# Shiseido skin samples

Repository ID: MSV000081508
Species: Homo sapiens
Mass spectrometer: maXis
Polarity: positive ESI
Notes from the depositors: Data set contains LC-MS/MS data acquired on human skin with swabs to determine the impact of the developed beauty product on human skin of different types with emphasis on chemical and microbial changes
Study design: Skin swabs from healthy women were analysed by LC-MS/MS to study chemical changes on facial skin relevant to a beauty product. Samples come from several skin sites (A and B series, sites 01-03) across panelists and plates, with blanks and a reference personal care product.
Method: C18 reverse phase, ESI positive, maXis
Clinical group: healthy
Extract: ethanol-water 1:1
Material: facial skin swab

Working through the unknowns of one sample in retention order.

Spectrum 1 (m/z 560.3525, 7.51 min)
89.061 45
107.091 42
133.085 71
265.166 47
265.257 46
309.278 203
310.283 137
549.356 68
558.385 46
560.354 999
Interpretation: Small ions: 89.061 C4H9O2+. Possible markers: 89.061 (polyethylene glycol unit). No confident formula. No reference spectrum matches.

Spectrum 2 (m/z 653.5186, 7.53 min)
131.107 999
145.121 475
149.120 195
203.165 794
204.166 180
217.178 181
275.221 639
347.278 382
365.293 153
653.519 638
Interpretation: Best ion formula, uncertain: C35H73O10+.
Peak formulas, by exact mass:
653.519 = precursor
365.293 = C19H41O6+
275.221 = C15H31O4+
217.178 = C12H25O3+
203.165 = C11H23O3+
145.121 = C8H17O2+
131.107 = C7H15O2+

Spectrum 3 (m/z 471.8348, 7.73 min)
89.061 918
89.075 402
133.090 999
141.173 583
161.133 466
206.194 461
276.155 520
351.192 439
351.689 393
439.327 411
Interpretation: Small ions: 89.061 C4H9O2+. Possible markers: 89.061 (polyethylene glycol unit). No confident formula. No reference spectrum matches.

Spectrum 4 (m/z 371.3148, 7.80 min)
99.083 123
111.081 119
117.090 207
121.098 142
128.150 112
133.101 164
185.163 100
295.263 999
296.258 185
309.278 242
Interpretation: Tentative formulas, best first: C22H43O4+ (score 0.59, explains 49%). Top candidate: [M+H]+ of C22H42O4. Assuming C22H43O4+: fragments: 309.278 C20H37O2+, 295.263 C19H35O2+, 133.101 C10H13+, 117.090 C6H13O2+, 111.081 C7H11O+. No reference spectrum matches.

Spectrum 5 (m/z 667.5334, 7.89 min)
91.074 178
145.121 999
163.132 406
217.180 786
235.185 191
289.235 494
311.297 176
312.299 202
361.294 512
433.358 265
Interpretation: Small ions: 163.132 C8H19O3+, 91.074 C4H11O2+. No confident formula. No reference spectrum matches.

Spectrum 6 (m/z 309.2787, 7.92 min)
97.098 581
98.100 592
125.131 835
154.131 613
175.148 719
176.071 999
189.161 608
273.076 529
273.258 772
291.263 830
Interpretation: Best ion formula, uncertain: C20H37O2+. Some main peaks are unassigned, so the spectrum may be mixed.

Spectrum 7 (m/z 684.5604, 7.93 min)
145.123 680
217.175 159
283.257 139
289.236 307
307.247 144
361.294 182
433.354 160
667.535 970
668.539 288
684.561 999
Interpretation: Neutral losses: NH3 to 667.535. No confident formula. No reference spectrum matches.

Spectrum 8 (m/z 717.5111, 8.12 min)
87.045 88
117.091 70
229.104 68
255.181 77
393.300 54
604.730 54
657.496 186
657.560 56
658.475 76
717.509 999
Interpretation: Neutral losses: C2H4O2 to 657.496. Small ions: 87.045 C4H7O2+. No confident formula. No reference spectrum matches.

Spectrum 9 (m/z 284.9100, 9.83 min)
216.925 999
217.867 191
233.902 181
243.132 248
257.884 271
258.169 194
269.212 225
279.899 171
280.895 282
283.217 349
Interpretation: Likely inorganic or metal-containing ion. This scan alone may not settle the call.
